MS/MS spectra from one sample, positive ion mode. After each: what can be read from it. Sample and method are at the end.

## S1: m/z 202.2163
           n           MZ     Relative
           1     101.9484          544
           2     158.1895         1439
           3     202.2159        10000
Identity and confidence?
Ion formula C12H28NO+; adduct and structure open. (p = 0.99). Retention 4.5 min.
Peaks:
  m/z 202.2159 precursor
  m/z 158.1895 C10H24N+

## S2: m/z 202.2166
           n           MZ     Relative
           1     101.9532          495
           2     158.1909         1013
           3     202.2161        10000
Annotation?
Ion formula C12H28NO+; adduct and structure open. (p = 0.99). Retention 4.5 min.
Peaks:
  m/z 202.2161 precursor
  m/z 158.1909 C10H24N+

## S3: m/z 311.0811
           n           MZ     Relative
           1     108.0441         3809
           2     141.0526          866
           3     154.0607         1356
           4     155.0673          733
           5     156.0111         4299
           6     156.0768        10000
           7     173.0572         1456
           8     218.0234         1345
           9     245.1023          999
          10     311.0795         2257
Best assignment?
Likely Sulfadimethoxine, COc1cc(NS(=O)(=O)c2ccc(N)cc2)nc(OC)n1 (C12H14N4O4S, [M+H]+). Class: Benzene and substituted derivatives. (p = 0.78). Retention 4.7 min.
Peaks:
  m/z 311.0795 precursor
  m/z 245.1023 C12H13N4O2+
  m/z 218.0234 C6H8N3O4S+ from *S(=O)(=O)Nc1cc(OC)nc(OC)n1
  m/z 173.0572 C6H9N2O4+
  m/z 156.0768 C6H10N3O2+ from *Nc1cc(OC)nc(OC)n1
  m/z 156.0111 C6H6NO2S+ from *S(=O)(=O)c1ccc(N)cc1
  m/z 154.0607 C6H8N3O2+ from *Nc1cc(OC)nc(OC)n1
  m/z 108.0441 C6H6NO+
Chance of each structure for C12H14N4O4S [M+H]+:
  Sulfadimethoxine, COc1cc(NS(=O)(=O)c2ccc(N)cc2)nc(OC)n1 (0.78)
  sulphamoprine, COc1cc(OC)nc(NS(=O)(=O)c2ccc(N)cc2)n1 (0.09)
  Sulfadoxine, COc1ncnc(NS(=O)(=O)c2ccc(N)cc2)c1OC (0.05)
  something else (0.08)

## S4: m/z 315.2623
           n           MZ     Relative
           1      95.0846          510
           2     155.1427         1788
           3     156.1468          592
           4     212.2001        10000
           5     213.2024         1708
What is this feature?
[M+H]+ of C17H34N2O3; best candidate, uncertain: 2-[3-(decanoylamino)propyl-dimethylazaniumyl]acetate, CCCCCCCCCC(=O)NCCC[N+](C)(C)CC(=O)[O-]. (p = 0.54). Retention 5.4 min.
Peaks:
  m/z 212.2001 C13H26NO+
  m/z 155.1427 C10H19O+
  m/z 95.0846 C7H11+
Chance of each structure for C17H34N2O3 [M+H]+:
  2-[3-(decanoylamino)propyl-dimethylazaniumyl]acetate, CCCCCCCCCC(=O)NCCC[N+](C)(C)CC(=O)[O-] (0.54)
  something else (0.46)

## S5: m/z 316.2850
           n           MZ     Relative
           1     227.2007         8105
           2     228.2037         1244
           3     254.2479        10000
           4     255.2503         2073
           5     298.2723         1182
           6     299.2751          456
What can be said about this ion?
Ion C18H38NO3+, likely [M+H]+ of C18H37NO3; structure open. (p = 0.82). Retention 6.8 min.
Peaks:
  m/z 298.2723 C18H36NO2+
  m/z 254.2479 C16H32NO+
  m/z 227.2007 C14H27O2+

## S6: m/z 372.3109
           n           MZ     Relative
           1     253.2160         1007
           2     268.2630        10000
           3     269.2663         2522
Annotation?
Best ion formula, uncertain: C21H42NO4+. (p = 0.60). Retention 6.9 min.
Peaks:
  m/z 268.2630 C17H34NO+
  m/z 253.2160 C16H29O2+

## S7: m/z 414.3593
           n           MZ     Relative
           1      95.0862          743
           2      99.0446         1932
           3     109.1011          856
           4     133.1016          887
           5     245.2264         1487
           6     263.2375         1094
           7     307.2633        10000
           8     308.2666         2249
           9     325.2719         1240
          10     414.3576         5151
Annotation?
Best ion formula, uncertain: C24H48NO4+. Much of the strong signal is not assigned to this ion. Retention 7.0 min.

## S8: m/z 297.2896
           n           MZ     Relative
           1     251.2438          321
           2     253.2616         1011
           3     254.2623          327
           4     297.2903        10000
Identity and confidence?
Best ion formula, uncertain: C18H37N2O+. (p = 0.59). Retention 7.0 min.
Peaks:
  m/z 297.2903 precursor
  m/z 253.2616 C16H33N2+
Chance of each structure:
  CCCCCCCCCCCCC1=NCC[N+]1(C)CCO as [M]+ (0.13)
  2-(2-tridecyl-4,5-dihydroimidazol-1-yl)ethanol, CCCCCCCCCCCCCC1=NCCN1CCO as [M+H]+ (0.03)
  something else (0.84)

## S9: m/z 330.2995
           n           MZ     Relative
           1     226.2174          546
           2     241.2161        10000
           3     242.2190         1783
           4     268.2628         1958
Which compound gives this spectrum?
Best ion formula, uncertain: C19H40NO3+. (p = 0.52). Retention 7.2 min.
Peaks:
  m/z 268.2628 C17H34NO+
  m/z 241.2161 C15H29O2+
  m/z 226.2174 C14H28NO+

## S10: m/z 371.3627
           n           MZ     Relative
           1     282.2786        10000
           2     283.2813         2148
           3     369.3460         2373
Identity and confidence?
Best ion formula, uncertain: C22H47N2O2+. (p = 0.63). Retention 7.7 min.
Peaks:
  m/z 282.2786 C18H36NO+
Chance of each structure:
  CCCCCCCCCCCCCCC(=O)NCCC[N+](C)(C)CCO as [M]+ (0.10)
  CCCCCCCCCCCCCCCC(=O)NCCN(CC)CCO as [M+H]+ (in silico) (0.04)
  something else (0.86)

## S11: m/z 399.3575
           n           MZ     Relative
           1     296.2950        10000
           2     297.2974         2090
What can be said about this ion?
[M+H]+ of C23H46N2O3; probably pendecamaine, CCCCCCCCCCCCCCCC(=O)NCCC[N+](C)(C)CC(=O)[O-] or a near isomer. Class: Carboxylic acids and derivatives. (p = 0.80). Retention 7.8 min.
Peaks:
  m/z 296.2950 C19H38NO+
Chance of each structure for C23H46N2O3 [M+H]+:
  pendecamaine, CCCCCCCCCCCCCCCC(=O)NCCC[N+](C)(C)CC(=O)[O-] (0.80)
  something else (0.20)

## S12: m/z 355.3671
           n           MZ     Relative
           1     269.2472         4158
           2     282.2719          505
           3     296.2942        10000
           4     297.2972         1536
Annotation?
Tentatively 3-(hexadecanoylamino)propyl-trimethylazanium, CCCCCCCCCCCCCCCC(=O)NCCC[N+](C)(C)C or a related isomer (C22H47N2O, [M]+). Class: Fatty Acyls. (p = 0.51). Retention 7.8 min.
Peaks:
  m/z 296.2942 C19H38NO+
Chance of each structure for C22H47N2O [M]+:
  3-(hexadecanoylamino)propyl-trimethylazanium, CCCCCCCCCCCCCCCC(=O)NCCC[N+](C)(C)C (0.51)
  something else (0.49)

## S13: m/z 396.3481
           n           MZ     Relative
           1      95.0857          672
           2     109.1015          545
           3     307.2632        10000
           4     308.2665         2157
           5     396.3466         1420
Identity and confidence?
Best ion formula, uncertain: C24H46NO3+. (p = 0.63). Retention 8.0 min.
Peaks:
  m/z 396.3466 precursor
  m/z 307.2632 C20H35O2+
  m/z 109.1015 C8H13+
  m/z 95.0857 C7H11+
Chance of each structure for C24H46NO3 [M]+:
  CCCCCC=CCC=CCCCCCCCC(=O)OCC[N+](C)(C)CCO (in silico) (0.16)
  something else (0.84)

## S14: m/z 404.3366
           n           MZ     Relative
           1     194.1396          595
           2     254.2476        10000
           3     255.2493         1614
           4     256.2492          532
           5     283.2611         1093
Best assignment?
Best ion formula, uncertain: C22H46NO5+. A better scan would help confirm this. (p = 0.81). Retention 8.0 min.
Peaks:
  m/z 283.2611 C18H35O2+
  m/z 254.2476 C16H32NO+
  m/z 194.1396 C8H20NO4+

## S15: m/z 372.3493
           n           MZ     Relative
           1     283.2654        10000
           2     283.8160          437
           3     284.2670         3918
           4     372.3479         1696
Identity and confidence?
Tentatively 2-hexadecanoyloxyethyl-(2-hydroxyethyl)-dimethylazanium, CCCCCCCCCCCCCCCC(=O)OCC[N+](C)(C)CCO or a related isomer (C22H46NO3, [M]+). Class: Organonitrogen compounds. (p = 0.63). Retention 8.2 min.
Peaks:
  m/z 372.3479 precursor
  m/z 283.2654 C18H35O2+
Chance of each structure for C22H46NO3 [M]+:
  2-hexadecanoyloxyethyl-(2-hydroxyethyl)-dimethylazanium, CCCCCCCCCCCCCCCC(=O)OCC[N+](C)(C)CCO (0.63)
  something else (0.37)

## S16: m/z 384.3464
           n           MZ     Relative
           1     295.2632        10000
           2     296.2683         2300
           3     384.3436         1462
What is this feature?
Ion formula C23H46NO3+; adduct and structure open. (p = 0.95). Retention 8.3 min.
Peaks:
  m/z 384.3436 precursor
  m/z 295.2632 C19H35O2+

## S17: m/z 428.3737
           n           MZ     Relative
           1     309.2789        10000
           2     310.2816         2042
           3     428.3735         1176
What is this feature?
Tentatively CCCCCCCCC=CCCCCCCCC(=O)OCC[N+](C)(CCO)CCO or a related isomer (C25H50NO4, [M]+). (p = 0.59). Retention 8.3 min.
Peaks:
  m/z 428.3735 precursor
  m/z 309.2789 C20H37O2+
Chance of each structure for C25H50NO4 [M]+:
  CCCCCCCCC=CCCCCCCCC(=O)OCC[N+](C)(CCO)CCO (0.59)
  something else (0.41)

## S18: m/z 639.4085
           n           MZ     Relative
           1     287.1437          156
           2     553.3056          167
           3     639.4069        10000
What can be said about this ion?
Best ion formula, uncertain: C35H59O10+. A better scan would help confirm this. (p = 0.84). Retention 8.3 min.
Peaks:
  m/z 639.4069 precursor
  m/z 553.3056 C29H45O10+
  m/z 287.1437 C21H19O+
Chance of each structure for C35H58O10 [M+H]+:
  CCCCCCC1C(=O)OC(C)C(O)C=CC=CC=CC=CC=C(C)C(O)CC(O)CC(O)CC(O)CC(O)CC(O)CC1O (0.12)
  something else (0.88)

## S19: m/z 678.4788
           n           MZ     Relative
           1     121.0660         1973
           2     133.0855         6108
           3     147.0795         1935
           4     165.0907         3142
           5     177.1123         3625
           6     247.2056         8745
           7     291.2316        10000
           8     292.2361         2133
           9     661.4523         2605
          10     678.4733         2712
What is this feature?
Tentatively CCCCCCCCCc1ccc(OCCOCCOCCOCCOCCOCCOCCOCCOCCOCCO)cc1 or a related isomer (C35H64O11, [M+NH4]+). (p = 0.50). Retention 8.4 min.
Peaks:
  m/z 678.4733 precursor
  m/z 661.4523 C35H65O11+
  m/z 291.2316 C19H31O2+
  m/z 247.2056 C17H27O+
  m/z 177.1123 C8H17O4+
  m/z 165.0907 C10H13O2+
  m/z 147.0795 C10H11O+
  m/z 133.0855 C6H13O3+
  m/z 121.0660 C8H9O+
Chance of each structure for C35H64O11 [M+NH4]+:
  CCCCCCCCCc1ccc(OCCOCCOCCOCCOCCOCCOCCOCCOCCOCCO)cc1 (0.27)
  CCCCCCC(C)(C)c1ccc(OCCOCCOCCOCCOCCOCCOCCOCCOCCOCCO)cc1 (0.16)
  CC(C)CC(C)CC(C)c1ccc(OCCOCCOCCOCCOCCOCCOCCOCCOCCOCCO)cc1 (0.04)
  something else (0.53)

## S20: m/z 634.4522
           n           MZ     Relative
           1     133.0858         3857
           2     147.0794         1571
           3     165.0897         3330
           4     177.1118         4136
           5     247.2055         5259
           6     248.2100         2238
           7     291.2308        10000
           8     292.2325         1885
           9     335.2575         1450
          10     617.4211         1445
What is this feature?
[M+NH4]+ of C33H60O10; best candidate, uncertain: Nonoxynol-9, CCCCCCCCCc1ccc(OCCOCCOCCOCCOCCOCCOCCOCCOCCO)cc1. Class: Phenol ethers. (p = 0.53). Retention 8.4 min.
Peaks:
  m/z 617.4211 C33H61O10+
  m/z 335.2575 C21H35O3+
  m/z 291.2308 C19H31O2+
  m/z 247.2055 C17H27O+
  m/z 177.1118 C8H17O4+
  m/z 165.0897 C10H13O2+
  m/z 147.0794 C10H11O+
  m/z 133.0858 C6H13O3+
Chance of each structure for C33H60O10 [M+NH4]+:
  Nonoxynol-9, CCCCCCCCCc1ccc(OCCOCCOCCOCCOCCOCCOCCOCCOCCO)cc1 (0.53)
  CCC(C)CCC(CC)c1ccc(OCCOCCOCCOCCOCCOCCOCCOCCOCCO)cc1 (0.07)
  CCC(C)CC(C)(CC)c1ccc(OCCOCCOCCOCCOCCOCCOCCOCCOCCO)cc1 (0.06)
  CCCCCCC(C)(C)c1ccc(OCCOCCOCCOCCOCCOCCOCCOCCOCCO)cc1 (0.05)
  something else (0.29)

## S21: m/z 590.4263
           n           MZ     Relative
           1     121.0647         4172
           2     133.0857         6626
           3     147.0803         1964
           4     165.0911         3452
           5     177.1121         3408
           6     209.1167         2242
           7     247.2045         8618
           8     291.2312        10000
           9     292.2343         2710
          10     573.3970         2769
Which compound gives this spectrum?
Tentatively CCCCCCCCCc1ccc(OCCOCCOCCOCCOCCOCCOCCOCCO)cc1 or a related isomer (C31H56O9, [M+NH4]+). Class: Benzene and substituted derivatives. (p = 0.52). Retention 8.4 min.
Peaks:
  m/z 573.3970 C31H57O9+
  m/z 291.2312 C19H31O2+
  m/z 247.2045 C17H27O+
  m/z 209.1167 C12H17O3+
  m/z 165.0911 C10H13O2+
  m/z 147.0803 C10H11O+
  m/z 121.0647 C8H9O+
Chance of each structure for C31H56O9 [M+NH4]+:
  CCCCCCC(C)(C)c1ccc(OCCOCCOCCOCCOCCOCCOCCOCCO)cc1 (0.19)
  CCCCCCCCCc1ccc(OCCOCCOCCOCCOCCOCCOCCOCCO)cc1 (0.19)
  something else (0.62)

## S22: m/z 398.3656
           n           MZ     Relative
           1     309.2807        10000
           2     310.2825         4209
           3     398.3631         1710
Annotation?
Tentatively CCCCCCCCC=CCCCCCCCC(=O)OCC[N+](C)(C)CCO or a related isomer (C24H48NO3, [M]+). Class: Fatty Acyls. (p = 0.58). Retention 8.5 min.
Peaks:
  m/z 398.3631 precursor
  m/z 309.2807 C20H37O2+
Chance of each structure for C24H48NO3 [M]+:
  CCCCCCCCC=CCCCCCCCC(=O)OCC[N+](C)(C)CCO (0.58)
  something else (0.42)

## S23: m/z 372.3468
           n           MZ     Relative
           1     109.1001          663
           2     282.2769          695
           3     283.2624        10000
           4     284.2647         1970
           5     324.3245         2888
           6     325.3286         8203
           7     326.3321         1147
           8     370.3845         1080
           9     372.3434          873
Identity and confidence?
Tentatively 2-hexadecanoyloxyethyl-(2-hydroxyethyl)-dimethylazanium, CCCCCCCCCCCCCCCC(=O)OCC[N+](C)(C)CCO or a related isomer (C22H46NO3, [M]+). (p = 0.69). Retention 8.5 min.
Peaks:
  m/z 372.3434 precursor
  m/z 324.3245 C21H42NO+
  m/z 283.2624 C18H35O2+
  m/z 282.2769 C18H36NO+
  m/z 109.1001 C8H13+
Chance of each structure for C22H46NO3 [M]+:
  2-hexadecanoyloxyethyl-(2-hydroxyethyl)-dimethylazanium, CCCCCCCCCCCCCCCC(=O)OCC[N+](C)(C)CCO (0.69)
  something else (0.31)

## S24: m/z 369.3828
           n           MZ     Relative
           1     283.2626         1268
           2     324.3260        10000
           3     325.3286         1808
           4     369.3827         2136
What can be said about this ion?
[M+H]+ of C23H48N2O; probably Stearamidopropyl dimethylamine, CCCCCCCCCCCCCCCCCC(=O)NCCCN(C)C or a near isomer. Class: Fatty Acyls. (p = 0.80). Retention 8.5 min.
Peaks:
  m/z 369.3827 precursor
  m/z 324.3260 C21H42NO+
Chance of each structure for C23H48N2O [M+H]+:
  Stearamidopropyl dimethylamine, CCCCCCCCCCCCCCCCCC(=O)NCCCN(C)C (0.80)
  something else (0.20)

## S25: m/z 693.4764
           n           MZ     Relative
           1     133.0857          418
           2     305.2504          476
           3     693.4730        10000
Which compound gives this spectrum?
Ion C34H70NaO12+, likely [M+Na]+ of C34H70O12; structure open. Class: Organooxygen compounds. This ion alone may not settle the call. (p = 0.83). Retention 8.6 min.
Peaks:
  m/z 693.4730 precursor
  m/z 305.2504 C20H33O2+
  m/z 133.0857 C6H13O3+

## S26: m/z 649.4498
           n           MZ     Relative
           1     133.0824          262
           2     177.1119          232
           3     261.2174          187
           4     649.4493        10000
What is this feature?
Best ion formula, uncertain: C32H66NaO11+. (p = 0.64). Retention 8.6 min.
Peaks:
  m/z 649.4493 precursor
  m/z 177.1119 C8H17O4+

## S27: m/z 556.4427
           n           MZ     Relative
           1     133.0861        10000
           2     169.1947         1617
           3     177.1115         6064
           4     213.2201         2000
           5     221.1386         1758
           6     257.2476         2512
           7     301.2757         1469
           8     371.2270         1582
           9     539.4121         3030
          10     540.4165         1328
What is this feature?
Tentatively Octaethylene glycol monododecyl ether, CCCCCCCCCCCCOCCOCCOCCOCCOCCOCCOCCOCCO or a related isomer (C28H58O9, [M+NH4]+). Class: Organooxygen compounds. (p = 0.60). Retention 8.7 min.
Peaks:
  m/z 539.4121 C28H59O9+
  m/z 371.2270 C16H35O9+
  m/z 301.2757 C18H37O3+
  m/z 257.2476 C16H33O2+
  m/z 221.1386 C10H21O5+
  m/z 213.2201 C14H29O+
  m/z 177.1115 C8H17O4+
  m/z 169.1947 C12H25+
  m/z 133.0861 C6H13O3+
Chance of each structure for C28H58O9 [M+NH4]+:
  Octaethylene glycol monododecyl ether, CCCCCCCCCCCCOCCOCCOCCOCCOCCOCCOCCOCCO (0.60)
  something else (0.40)

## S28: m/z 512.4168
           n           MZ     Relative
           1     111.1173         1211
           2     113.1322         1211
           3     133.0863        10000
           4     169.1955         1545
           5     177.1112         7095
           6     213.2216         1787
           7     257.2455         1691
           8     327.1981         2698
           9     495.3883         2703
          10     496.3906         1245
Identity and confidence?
Tentatively Dodecylheptaglycol, CCCCCCCCCCCCOCCOCCOCCOCCOCCOCCOCCO or a related isomer (C26H54O8, [M+NH4]+). Class: Organooxygen compounds. (p = 0.64). Retention 8.7 min.
Peaks:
  m/z 495.3883 C26H55O8+
  m/z 327.1981 C14H31O8+
  m/z 257.2455 C16H33O2+
  m/z 213.2216 C14H29O+
  m/z 177.1112 C8H17O4+
  m/z 169.1955 C12H25+
  m/z 133.0863 C6H13O3+
  m/z 113.1322 C8H17+
  m/z 111.1173 C8H15+
Chance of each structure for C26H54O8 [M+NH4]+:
  Dodecylheptaglycol, CCCCCCCCCCCCOCCOCCOCCOCCOCCOCCOCCO (0.64)
  something else (0.36)

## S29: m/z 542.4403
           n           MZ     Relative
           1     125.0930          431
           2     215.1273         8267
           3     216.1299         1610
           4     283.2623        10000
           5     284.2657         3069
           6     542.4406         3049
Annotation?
Best ion formula, uncertain: C31H60NO6+. (p = 0.67). Retention 8.8 min.
Peaks:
  m/z 542.4406 precursor
  m/z 283.2623 C18H35O2+
  m/z 215.1273 C11H19O4+
Chance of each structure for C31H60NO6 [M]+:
  CCCCCCCCCCCCCCCC(=O)OCC[N+](C)(C)CCOC(=O)CCCCCCCC(=O)O (in silico) (0.15)
  something else (0.85)

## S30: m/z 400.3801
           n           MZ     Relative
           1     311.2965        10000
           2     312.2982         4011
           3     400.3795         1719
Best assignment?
Tentatively 2-hydroxyethyl-dimethyl-(2-octadecanoyloxyethyl)azanium, CCCCCCCCCCCCCCCCCC(=O)OCC[N+](C)(C)CCO or a related isomer (C24H50NO3, [M]+). (p = 0.59). Retention 8.8 min.
Peaks:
  m/z 400.3795 precursor
  m/z 311.2965 C20H39O2+
Chance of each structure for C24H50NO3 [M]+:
  2-hydroxyethyl-dimethyl-(2-octadecanoyloxyethyl)azanium, CCCCCCCCCCCCCCCCCC(=O)OCC[N+](C)(C)CCO (0.59)
  something else (0.41)

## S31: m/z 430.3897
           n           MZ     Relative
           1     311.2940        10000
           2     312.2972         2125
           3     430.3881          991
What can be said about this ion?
Tentatively bis(2-hydroxyethyl)-methyl-(2-octadecanoyloxyethyl)azanium, CCCCCCCCCCCCCCCCCC(=O)OCC[N+](C)(CCO)CCO or a related isomer (C25H52NO4, [M]+). (p = 0.62). Retention 8.8 min.
Peaks:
  m/z 430.3881 precursor
  m/z 311.2940 C20H39O2+
Chance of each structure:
  bis(2-hydroxyethyl)-methyl-(2-octadecanoyloxyethyl)azanium, CCCCCCCCCCCCCCCCCC(=O)OCC[N+](C)(CCO)CCO as [M]+ (0.62)
  2-(2-prop-2-enoxyethoxy)ethyl octadecanoate, C=CCOCCOCCOC(=O)CCCCCCCCCCCCCCCCC as [M+NH4]+ (0.04)
  2-[2-[2-(methylamino)ethoxy]ethoxy]ethyl octadecanoate, CCCCCCCCCCCCCCCCCC(=O)OCCOCCOCCNC as [M+H]+ (0.03)
  something else (0.31)

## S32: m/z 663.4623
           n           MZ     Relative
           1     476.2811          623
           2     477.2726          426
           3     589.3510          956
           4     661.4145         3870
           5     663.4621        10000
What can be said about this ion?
Best ion formula, uncertain: C33H68NaO11+. This ion alone may not settle the call. Retention 9.1 min.

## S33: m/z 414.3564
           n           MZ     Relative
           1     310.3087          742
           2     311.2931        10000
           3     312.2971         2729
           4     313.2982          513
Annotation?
Ion formula C24H48NO4+; adduct and structure open. A better scan would help confirm this. (p = 0.94). Retention 9.2 min.
Peaks:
  m/z 311.2931 C20H39O2+
  m/z 310.3087 C20H40NO+

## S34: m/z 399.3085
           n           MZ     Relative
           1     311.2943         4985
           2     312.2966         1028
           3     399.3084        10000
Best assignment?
Tentatively 2-[2-[2-(2-tridecan-7-yloxyethoxy)ethoxy]ethoxy]ethanol, CCCCCCC(CCCCCC)OCCOCCOCCOCCO or a related isomer (C21H44O5, [M+Na]+). Class: Organooxygen compounds. This ion alone may not settle the call. (p = 0.52). Retention 9.2 min.
Peaks:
  m/z 399.3084 precursor
  m/z 311.2943 C20H39O2+

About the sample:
Organism listed for the study: Homo sapiens
Acquired on: maXis
Preparation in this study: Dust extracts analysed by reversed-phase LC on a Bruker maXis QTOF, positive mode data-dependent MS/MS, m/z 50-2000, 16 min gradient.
Health: no asthma
Material: child mattress dust
Title: Mattress Dust
Tags: asthma
